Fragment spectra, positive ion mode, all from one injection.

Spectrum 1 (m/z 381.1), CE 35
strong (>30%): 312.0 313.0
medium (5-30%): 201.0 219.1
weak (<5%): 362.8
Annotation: Likely inorganic or metal-containing ion. This scan alone may not settle the call. RT = 6.9 min

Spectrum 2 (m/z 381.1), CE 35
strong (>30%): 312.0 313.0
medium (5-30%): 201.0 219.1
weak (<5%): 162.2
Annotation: Likely inorganic or metal-containing ion. This scan alone may not settle the call. RT = 6.9 min

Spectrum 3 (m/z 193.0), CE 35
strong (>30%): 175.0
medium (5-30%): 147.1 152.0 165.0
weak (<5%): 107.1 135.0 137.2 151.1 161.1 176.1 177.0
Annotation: Likely inorganic or metal-containing ion. This scan alone may not settle the call. RT = 9.2 min

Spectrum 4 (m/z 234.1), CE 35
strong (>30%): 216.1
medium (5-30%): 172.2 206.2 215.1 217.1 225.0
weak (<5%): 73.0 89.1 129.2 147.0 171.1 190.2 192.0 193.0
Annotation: Best ion formula, uncertain: C8H12NO7+. Another ion of the same compound would help confirm this. RT = 10.0 min

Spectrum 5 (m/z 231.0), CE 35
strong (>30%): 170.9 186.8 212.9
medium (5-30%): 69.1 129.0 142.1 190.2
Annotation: Likely inorganic or metal-containing ion. RT = 9.2 min

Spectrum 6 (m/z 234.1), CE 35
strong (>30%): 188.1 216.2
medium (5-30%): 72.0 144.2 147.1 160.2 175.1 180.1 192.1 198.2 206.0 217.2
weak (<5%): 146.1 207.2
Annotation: Best ion formula, uncertain: C8H12NO7+. Another ion of the same compound would help confirm this. RT = 10.0 min

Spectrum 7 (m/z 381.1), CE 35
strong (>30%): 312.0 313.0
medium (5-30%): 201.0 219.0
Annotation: Likely inorganic or metal-containing ion. This scan alone may not settle the call. RT = 6.9 min

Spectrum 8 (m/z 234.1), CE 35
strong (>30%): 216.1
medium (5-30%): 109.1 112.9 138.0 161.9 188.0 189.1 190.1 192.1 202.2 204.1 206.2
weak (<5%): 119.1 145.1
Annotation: Best ion formula, uncertain: C8H12NO7+. Another ion of the same compound would help confirm this. RT = 10.2 min

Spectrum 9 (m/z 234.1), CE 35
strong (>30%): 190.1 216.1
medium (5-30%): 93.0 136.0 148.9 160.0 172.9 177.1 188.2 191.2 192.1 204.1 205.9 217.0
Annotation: Best ion formula, uncertain: C8H12NO7+. Another ion of the same compound would help confirm this. RT = 10.1 min

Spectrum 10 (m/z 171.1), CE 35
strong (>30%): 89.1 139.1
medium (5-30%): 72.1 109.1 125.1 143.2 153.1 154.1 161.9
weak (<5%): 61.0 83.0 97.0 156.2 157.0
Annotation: Best ion formula, uncertain: C8H15N2O2+. RT = 7.2 min

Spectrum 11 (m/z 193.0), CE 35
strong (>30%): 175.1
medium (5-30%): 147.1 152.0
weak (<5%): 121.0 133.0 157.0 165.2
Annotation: Best ion formula, uncertain: C6H9O7+. This scan alone may not settle the call. RT = 10.3 min

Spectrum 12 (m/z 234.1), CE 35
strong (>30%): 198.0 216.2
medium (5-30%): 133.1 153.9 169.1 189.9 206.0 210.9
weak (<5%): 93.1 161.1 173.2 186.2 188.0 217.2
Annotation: Best ion formula, uncertain: C8H12NO7+. Another ion of the same compound would help confirm this. RT = 10.2 min

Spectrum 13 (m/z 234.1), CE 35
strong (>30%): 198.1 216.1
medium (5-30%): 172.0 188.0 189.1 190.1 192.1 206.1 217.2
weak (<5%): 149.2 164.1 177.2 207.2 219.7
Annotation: Best ion formula, uncertain: C8H12NO7+. Another ion of the same compound would help confirm this. RT = 10.2 min

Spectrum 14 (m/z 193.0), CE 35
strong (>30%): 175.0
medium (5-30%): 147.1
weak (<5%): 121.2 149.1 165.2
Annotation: Composition C6H9O7+; not identified further. This scan alone may not settle the call. RT = 10.1 min

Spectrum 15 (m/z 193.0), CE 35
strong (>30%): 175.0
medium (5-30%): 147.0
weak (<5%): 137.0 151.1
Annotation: Composition C6H9O7+; not identified further. This scan alone may not settle the call. RT = 10.1 min

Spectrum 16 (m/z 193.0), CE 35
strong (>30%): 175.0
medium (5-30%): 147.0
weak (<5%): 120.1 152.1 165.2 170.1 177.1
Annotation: Likely inorganic or metal-containing ion. This scan alone may not settle the call. RT = 9.1 min

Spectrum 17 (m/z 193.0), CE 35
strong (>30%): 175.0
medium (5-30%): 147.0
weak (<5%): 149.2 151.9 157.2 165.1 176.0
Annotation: Likely inorganic or metal-containing ion. RT = 8.8 min

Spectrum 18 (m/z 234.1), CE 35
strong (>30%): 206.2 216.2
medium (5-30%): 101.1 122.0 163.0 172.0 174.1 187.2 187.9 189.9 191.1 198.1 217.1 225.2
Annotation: Best ion formula, uncertain: C8H12NO7+. Another ion of the same compound would help confirm this. RT = 10.1 min

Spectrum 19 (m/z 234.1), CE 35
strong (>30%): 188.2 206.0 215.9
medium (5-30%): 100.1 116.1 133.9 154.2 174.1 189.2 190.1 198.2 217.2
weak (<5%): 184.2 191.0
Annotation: Best ion formula, uncertain: C8H12NO7+. Another ion of the same compound would help confirm this. RT = 10.0 min

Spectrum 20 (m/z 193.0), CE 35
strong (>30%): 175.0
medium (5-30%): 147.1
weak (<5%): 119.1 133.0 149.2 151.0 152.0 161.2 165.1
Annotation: Composition C6H9O7+; not identified further. This scan alone may not settle the call. RT = 10.0 min

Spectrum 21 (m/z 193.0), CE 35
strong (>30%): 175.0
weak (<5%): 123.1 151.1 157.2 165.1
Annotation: Composition C6H9O7+; not identified further. This scan alone may not settle the call. RT = 10.2 min

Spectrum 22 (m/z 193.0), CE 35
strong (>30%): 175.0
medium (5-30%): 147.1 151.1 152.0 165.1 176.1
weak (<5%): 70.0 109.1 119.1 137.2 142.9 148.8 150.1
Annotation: Likely inorganic or metal-containing ion. This scan alone may not settle the call. RT = 9.1 min

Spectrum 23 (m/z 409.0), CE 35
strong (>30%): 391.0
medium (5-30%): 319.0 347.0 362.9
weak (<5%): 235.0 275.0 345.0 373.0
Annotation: Likely inorganic or metal-containing ion. This scan alone may not settle the call. RT = 8.8 min

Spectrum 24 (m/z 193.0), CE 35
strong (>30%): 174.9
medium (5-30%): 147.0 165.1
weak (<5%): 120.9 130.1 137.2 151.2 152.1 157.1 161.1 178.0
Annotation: Best ion formula, uncertain: C6H9O7+. RT = 10.2 min

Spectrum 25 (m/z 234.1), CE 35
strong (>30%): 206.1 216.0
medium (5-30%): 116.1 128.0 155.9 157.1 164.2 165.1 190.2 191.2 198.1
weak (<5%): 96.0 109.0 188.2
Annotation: Best ion formula, uncertain: C8H12NO7+. Another ion of the same compound would help confirm this. RT = 10.1 min

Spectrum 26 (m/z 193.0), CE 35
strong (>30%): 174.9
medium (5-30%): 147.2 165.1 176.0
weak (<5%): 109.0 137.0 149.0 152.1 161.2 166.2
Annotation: Likely inorganic or metal-containing ion. This scan alone may not settle the call. RT = 9.0 min

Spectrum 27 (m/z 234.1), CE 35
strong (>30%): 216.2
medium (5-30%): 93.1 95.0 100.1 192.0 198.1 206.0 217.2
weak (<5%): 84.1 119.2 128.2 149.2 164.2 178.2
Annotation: Best ion formula, uncertain: C8H12NO7+. Another ion of the same compound would help confirm this. RT = 10.1 min

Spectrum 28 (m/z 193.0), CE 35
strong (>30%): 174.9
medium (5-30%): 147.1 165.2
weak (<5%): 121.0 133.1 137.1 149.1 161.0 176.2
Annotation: Likely inorganic or metal-containing ion. This scan alone may not settle the call. RT = 9.0 min

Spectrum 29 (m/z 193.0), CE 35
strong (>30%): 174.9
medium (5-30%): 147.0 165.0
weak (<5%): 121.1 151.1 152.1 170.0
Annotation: Composition C6H9O7+; not identified further. This scan alone may not settle the call. RT = 10.1 min

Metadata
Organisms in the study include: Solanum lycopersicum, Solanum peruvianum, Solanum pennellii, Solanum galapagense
Mass spectrometer: LTQ-FT (Thermo Fisher Scientific)
Run details: organism: Solanum peruvianum; tissue: fruit; cultivar: LA3858
Study: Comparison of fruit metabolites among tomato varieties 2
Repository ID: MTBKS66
